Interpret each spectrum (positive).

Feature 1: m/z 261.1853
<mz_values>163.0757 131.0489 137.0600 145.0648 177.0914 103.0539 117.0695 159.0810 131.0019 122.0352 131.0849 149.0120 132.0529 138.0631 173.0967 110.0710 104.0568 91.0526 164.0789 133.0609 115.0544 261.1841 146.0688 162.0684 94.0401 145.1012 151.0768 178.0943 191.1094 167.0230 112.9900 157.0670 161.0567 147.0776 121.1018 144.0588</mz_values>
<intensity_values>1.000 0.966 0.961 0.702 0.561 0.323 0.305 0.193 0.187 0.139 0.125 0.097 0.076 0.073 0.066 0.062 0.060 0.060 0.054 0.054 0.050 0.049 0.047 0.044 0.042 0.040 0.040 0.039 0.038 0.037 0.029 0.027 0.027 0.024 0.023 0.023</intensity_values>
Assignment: Tentatively Paradol, CCCCCCCC(=O)CCc1ccc(O)c(OC)c1 (C17H26O3, [M+H-H2O]+). (p = 0.66). RT = 5.2 min.
Structure candidates for C17H26O3 [M+H-H2O]+, most likely first: Paradol, CCCCCCCC(=O)CCc1ccc(O)c(OC)c1 0.66; not listed 0.34
Assigned peaks: 261.1841 = C17H25O2+ (precursor); 177.0914 = C11H13O2+; 173.0967 = C12H13O+; 163.0757 = C10H11O2+; 159.0810 = C11H11O+; 145.1012 = C11H13+; 145.0648 = C10H9O+; 137.0600 = C8H9O2+; 131.0849 = C10H11+; 131.0489 = C9H7O+; 122.0352 = C7H6O2+•; 117.0695 = C9H9+; 115.0544 = C9H7+; 103.0539 = C8H7+

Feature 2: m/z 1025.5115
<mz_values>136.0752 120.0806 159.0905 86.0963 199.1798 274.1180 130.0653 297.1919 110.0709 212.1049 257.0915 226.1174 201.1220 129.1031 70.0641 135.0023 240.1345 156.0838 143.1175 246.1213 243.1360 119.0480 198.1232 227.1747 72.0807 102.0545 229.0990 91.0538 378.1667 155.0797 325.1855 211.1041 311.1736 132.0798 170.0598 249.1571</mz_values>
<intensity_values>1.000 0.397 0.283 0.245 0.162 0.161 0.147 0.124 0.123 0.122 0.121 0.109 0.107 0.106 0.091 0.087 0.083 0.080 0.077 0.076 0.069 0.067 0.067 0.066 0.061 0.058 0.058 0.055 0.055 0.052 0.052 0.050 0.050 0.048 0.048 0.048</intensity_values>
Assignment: Fragments with one fitting formula: 130.0653 C9H8N+, 129.1031 C6H13N2O+, 120.0806 C8H10N+, 102.0545 C4H8NO2+, 91.0538 C7H7+, 86.0963 C5H12N+, 72.0807 C4H10N+, 70.0641 C4H8N+. Often a marker: 120.0806 (phenylalanine immonium), 86.0963 (leucine or isoleucine immonium); isomers are possible. No confident formula. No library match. RT = 5.4 min

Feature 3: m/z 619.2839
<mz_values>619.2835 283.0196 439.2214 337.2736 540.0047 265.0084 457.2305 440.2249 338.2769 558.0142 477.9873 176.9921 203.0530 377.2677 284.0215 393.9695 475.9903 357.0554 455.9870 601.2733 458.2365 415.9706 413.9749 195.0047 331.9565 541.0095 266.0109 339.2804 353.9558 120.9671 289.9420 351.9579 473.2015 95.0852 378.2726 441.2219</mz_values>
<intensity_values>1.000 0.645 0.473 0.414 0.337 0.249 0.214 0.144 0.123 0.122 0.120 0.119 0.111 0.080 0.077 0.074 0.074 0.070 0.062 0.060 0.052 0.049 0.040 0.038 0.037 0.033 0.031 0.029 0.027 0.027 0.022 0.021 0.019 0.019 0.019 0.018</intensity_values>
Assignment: Likely the lipid LPI 18:2 (C27H49O12P, [M+Na]+). (p = 0.70). RT = 6.2 min.
Assigned peaks: 619.2835 = C27H49NaO12P+ (precursor); 601.2733 = C27H47NaO11P+; 457.2305 = C21H39NaO7P+; 439.2214 = C21H37NaO6P+; 357.0554 = C9H19NaO11P+; 265.0084 = C6H11NaO8P+; 203.0530 = C6H12NaO6+; 176.9921 = C3H7NaO5P+

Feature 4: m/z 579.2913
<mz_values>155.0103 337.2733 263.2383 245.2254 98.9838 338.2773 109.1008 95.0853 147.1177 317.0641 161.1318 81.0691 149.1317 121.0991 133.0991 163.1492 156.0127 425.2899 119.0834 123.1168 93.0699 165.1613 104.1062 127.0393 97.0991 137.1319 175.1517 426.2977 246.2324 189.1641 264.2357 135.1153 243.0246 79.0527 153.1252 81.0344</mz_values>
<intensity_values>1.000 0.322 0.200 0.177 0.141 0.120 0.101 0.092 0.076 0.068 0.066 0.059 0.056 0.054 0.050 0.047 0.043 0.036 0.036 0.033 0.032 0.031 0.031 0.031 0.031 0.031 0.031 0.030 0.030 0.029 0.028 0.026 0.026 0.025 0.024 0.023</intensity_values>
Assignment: Ion formula probably C27H48O11P+. (p = 0.80). RT = 6.2 min.
Assigned peaks: 337.2733 = C21H37O3+; 263.2383 = C18H31O+; 245.2254 = C18H29+; 163.1492 = C12H19+; 161.1318 = C12H17+; 155.0103 = C3H8O5P+; 149.1317 = C11H17+; 147.1177 = C11H15+; 109.1008 = C8H13+; 98.9838 = H4O4P+; 95.0853 = C7H11+; 81.0691 = C6H9+

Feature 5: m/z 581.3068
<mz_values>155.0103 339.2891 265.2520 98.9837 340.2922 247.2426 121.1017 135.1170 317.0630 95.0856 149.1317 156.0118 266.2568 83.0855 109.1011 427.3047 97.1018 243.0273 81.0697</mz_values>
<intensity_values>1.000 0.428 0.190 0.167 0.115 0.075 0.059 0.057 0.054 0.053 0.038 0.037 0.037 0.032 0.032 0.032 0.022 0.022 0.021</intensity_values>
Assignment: Tentatively the lipid LPI 18:1 (C27H51O12P, [M+H-H2O]+). (p = 0.54). RT = 6.5 min.
Assigned peaks: 339.2891 = C21H39O3+; 317.0630 = C9H18O10P+; 265.2520 = C18H33O+; 247.2426 = C18H31+; 155.0103 = C3H8O5P+; 135.1170 = C10H15+; 121.1017 = C9H13+; 98.9837 = H4O4P+; 95.0856 = C7H11+

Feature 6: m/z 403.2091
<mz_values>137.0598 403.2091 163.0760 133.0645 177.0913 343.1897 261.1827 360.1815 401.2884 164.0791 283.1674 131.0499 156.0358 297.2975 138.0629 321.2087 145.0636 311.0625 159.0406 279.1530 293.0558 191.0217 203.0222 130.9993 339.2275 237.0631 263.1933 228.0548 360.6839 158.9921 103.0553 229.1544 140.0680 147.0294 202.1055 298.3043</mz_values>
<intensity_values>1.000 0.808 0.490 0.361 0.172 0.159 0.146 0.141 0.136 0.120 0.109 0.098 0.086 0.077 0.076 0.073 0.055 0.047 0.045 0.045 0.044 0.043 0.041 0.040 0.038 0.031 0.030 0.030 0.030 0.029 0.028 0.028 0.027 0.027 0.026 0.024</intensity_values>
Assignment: Likely Diacetoxy-6-gingerdiol, CCCCCC(CC(CCc1ccc(O)c(OC)c1)OC(C)=O)OC(C)=O or a close isomer (C21H32O6, [M+Na]+). (p = 0.74). RT = 6.6 min.
Structure candidates for C21H32O6 [M+Na]+, most likely first: Diacetoxy-6-gingerdiol, CCCCCC(CC(CCc1ccc(O)c(OC)c1)OC(C)=O)OC(C)=O 0.74; not listed 0.26
Assigned peaks: 403.2091 = C21H32NaO6+ (precursor); 261.1827 = C15H26NaO2+; 177.0913 = C11H13O2+; 163.0760 = C10H11O2+; 159.0406 = C8H8NaO2+; 137.0598 = C8H9O2+; 133.0645 = C9H9O+; 131.0499 = C9H7O+

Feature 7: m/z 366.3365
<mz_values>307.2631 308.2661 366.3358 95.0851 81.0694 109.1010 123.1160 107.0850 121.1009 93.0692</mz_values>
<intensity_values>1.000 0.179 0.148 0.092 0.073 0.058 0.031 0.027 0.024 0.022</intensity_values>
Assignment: Ion C23H44NO2+, likely [M]+ of C23H44NO2; structure open. (p = 0.90). RT = 6.7 min.
Assigned peaks: 366.3358 = C23H44NO2+ (precursor); 307.2631 = C20H35O2+; 109.1010 = C8H13+; 95.0851 = C7H11+; 81.0694 = C6H9+

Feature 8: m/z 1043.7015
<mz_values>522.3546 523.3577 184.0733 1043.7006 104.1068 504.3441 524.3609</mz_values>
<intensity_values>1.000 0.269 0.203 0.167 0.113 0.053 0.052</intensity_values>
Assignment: Ion formula C52H105N2O14P2+; adduct and structure open. Much of the strong signal is not assigned to this ion. RT = 6.8 min

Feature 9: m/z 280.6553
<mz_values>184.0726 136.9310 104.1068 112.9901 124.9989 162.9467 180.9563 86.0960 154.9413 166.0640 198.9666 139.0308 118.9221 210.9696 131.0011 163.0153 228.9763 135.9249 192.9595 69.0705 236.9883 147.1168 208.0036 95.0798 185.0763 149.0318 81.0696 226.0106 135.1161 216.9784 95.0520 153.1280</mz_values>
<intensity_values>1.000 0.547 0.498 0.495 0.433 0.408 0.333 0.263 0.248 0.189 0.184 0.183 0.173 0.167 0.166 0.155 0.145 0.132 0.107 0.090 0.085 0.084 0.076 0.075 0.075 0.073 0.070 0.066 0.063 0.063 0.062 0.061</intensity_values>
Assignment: Reads as inorganic or metal-containing ion. This scan alone may not settle the call. (p = 0.78). RT = 6.8 min

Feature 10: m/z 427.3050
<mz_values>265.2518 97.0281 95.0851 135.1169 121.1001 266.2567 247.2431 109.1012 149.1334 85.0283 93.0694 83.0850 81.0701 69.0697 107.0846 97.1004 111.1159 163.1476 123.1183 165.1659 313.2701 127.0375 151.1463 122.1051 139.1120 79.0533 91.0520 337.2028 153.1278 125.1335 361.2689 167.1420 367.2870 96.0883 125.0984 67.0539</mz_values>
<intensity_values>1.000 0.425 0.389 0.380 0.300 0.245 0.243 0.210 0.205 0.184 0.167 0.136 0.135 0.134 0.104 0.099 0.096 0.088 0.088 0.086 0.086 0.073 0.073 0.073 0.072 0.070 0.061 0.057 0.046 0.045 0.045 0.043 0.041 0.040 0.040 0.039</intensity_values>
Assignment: Ion formula probably C24H43O6+. (p = 0.89). RT = 6.9 min.
Assigned peaks: 265.2518 = C18H33O+; 247.2431 = C18H31+; 167.1420 = C11H19O+; 163.1476 = C12H19+; 153.1278 = C10H17O+; 149.1334 = C11H17+; 139.1120 = C9H15O+; 135.1169 = C10H15+; 125.1335 = C9H17+; 121.1001 = C9H13+; 111.1159 = C8H15+; 109.1012 = C8H13+; 107.0846 = C8H11+; 97.1004 = C7H13+; 97.0281 = C5H5O2+; 95.0851 = C7H11+; 93.0694 = C7H9+; 85.0283 = C4H5O2+; 83.0850 = C6H11+; 81.0701 = C6H9+; 79.0533 = C6H7+; 69.0697 = C5H9+

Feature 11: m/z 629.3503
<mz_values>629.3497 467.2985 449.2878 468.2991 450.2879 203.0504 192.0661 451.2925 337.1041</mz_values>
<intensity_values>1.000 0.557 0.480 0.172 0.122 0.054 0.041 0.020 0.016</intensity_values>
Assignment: Ion C30H54NaO12+, likely [M+Na]+ of C30H54O12; structure open. (p = 0.82). RT = 6.9 min.
Structure candidates for C30H54O12 [M+Na]+, most likely first: CCCCCCCCC=CCCCCCCCC(=O)OCC1OC(CO)(OC2OC(CO)C(O)C(O)C2O)C(O)C1O 0.08; CCCCCCCCC=CCCCCCCCC(=O)OCC1OC(OC2(CO)OC(CO)C(O)C2O)C(O)C(O)C1O 0.07; CCCCCCCCC=CCCCCCCCC(=O)OCC1(OC2OC(CO)C(O)C(O)C2O)OC(CO)C(O)C1O 0.06; CCCCCCCCC=CCCCCCCCC(=O)OCC1OC(OC2OC(CO)C(O)C(O)C2O)C(O)C(O)C1O 0.05; CCCCCCCCC=CCCCCCCCC(=O)OC1C(O)C(CO)OC1(CO)OC1OC(CO)C(O)C(O)C1O 0.03; not listed 0.71
Assigned peaks: 629.3497 = C30H54NaO12+ (precursor); 467.2985 = C24H44NaO7+; 449.2878 = C24H42NaO6+

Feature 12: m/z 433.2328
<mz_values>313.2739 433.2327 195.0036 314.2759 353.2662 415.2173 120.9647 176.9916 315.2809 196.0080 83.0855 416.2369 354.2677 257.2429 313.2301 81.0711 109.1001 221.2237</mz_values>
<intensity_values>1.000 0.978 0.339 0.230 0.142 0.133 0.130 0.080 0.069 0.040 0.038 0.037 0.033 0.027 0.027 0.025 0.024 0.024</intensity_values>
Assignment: Ion formula C19H39NaO7P+; adduct and structure open. RT = 7.0 min

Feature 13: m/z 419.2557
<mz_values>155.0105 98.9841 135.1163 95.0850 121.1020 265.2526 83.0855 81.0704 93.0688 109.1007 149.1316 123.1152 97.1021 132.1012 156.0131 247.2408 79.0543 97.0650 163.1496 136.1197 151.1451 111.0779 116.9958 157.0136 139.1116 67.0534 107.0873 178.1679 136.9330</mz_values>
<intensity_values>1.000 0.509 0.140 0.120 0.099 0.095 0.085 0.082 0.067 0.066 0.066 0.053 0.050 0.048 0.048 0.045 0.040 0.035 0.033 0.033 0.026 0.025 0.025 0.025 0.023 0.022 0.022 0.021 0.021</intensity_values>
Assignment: Tentatively CPA(18:1(9Z)/0:0), CCCCCCCCC=CCCCCCCCC(=O)OCC1COP(=O)(O)O1 or a related isomer (C21H39O6P, [M+H]+). Class: Glycerophospholipids. (p = 0.50). RT = 7.2 min.
Assigned peaks: 265.2526 = C18H33O+; 247.2408 = C18H31+; 155.0105 = C3H8O5P+; 149.1316 = C11H17+; 135.1163 = C10H15+; 121.1020 = C9H13+; 109.1007 = C8H13+; 98.9841 = H4O4P+; 97.1021 = C7H13+; 95.0850 = C7H11+; 93.0688 = C7H9+; 83.0855 = C6H11+; 81.0704 = C6H9+

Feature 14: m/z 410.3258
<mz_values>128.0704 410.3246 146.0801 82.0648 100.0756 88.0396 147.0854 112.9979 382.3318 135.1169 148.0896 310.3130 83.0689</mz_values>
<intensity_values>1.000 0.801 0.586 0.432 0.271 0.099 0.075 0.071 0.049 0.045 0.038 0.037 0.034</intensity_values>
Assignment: Ion C24H44NO4+, likely [M+H]+ of C24H43NO4; structure open. Class: Carboxylic acids and derivatives. (p = 0.82). RT = 7.3 min.
Structure candidates for C24H43NO4 [M+H]+, most likely first: CCCCCCCCC=CCCCCCCCC(=O)OC1CC(C(=O)O)N(C)C1 (in silico) 0.13; CCCCCCCCC=CCCCCCCCC(=O)OC1CCNC(C(=O)O)C1 (in silico) 0.04; not listed 0.83
Assigned peaks: 410.3246 = C24H44NO4+ (precursor); 382.3318 = C23H44NO3+; 146.0801 = C6H12NO3+; 135.1169 = C10H15+; 128.0704 = C6H10NO2+; 100.0756 = C5H10NO+; 88.0396 = C3H6NO2+; 82.0648 = C5H8N+

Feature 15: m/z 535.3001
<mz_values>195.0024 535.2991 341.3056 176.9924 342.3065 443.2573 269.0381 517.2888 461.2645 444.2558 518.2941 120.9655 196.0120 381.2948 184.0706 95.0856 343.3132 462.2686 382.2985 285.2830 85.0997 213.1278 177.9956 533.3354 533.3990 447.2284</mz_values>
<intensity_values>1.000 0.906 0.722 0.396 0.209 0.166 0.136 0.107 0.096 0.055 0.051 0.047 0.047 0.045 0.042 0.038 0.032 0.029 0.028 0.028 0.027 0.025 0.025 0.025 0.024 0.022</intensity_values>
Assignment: Likely the lipid LPG 18:0 (C24H49O9P, [M+Na]+). (p = 0.88). RT = 7.5 min.
Assigned peaks: 535.2991 = C24H49NaO9P+ (precursor); 517.2888 = C24H47NaO8P+; 443.2573 = C23H40O6P+; 381.2948 = C21H42NaO4+; 341.3056 = C21H41O3+; 195.0024 = C3H9NaO6P+; 176.9924 = C3H7NaO5P+

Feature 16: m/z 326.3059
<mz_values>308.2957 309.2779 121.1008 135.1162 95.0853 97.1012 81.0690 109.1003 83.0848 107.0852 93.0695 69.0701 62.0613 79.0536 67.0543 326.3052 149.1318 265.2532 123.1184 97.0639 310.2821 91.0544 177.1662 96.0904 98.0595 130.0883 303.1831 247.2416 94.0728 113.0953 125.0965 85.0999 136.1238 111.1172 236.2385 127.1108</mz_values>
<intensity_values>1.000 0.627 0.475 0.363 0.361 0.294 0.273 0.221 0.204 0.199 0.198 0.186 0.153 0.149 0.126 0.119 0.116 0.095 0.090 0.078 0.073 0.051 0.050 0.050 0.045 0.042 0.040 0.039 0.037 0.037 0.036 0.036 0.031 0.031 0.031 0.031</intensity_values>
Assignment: Tentatively the lipid NAE 18:1 (C20H39NO2, [M+H]+). (p = 0.51). RT = 7.7 min.
Assigned peaks: 326.3052 = C20H40NO2+ (precursor); 309.2779 = C20H37O2+; 308.2957 = C20H38NO+; 265.2532 = C18H33O+; 149.1318 = C11H17+; 135.1162 = C10H15+; 121.1008 = C9H13+; 109.1003 = C8H13+; 107.0852 = C8H11+; 98.0595 = C5H8NO+; 97.1012 = C7H13+; 97.0639 = C6H9O+; 95.0853 = C7H11+; 93.0695 = C7H9+; 91.0544 = C7H7+; 83.0848 = C6H11+; 81.0690 = C6H9+; 79.0536 = C6H7+; 69.0701 = C5H9+; 67.0543 = C5H7+

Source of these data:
Source: Homo sapiens
MS platform: maXis
Preparation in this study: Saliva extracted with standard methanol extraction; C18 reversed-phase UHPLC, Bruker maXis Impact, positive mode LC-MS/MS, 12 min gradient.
Material: saliva
Extract: methanol
Treatment: before tooth brushing
Time: time point 8
Project: SEED - Saliva Metabolomics
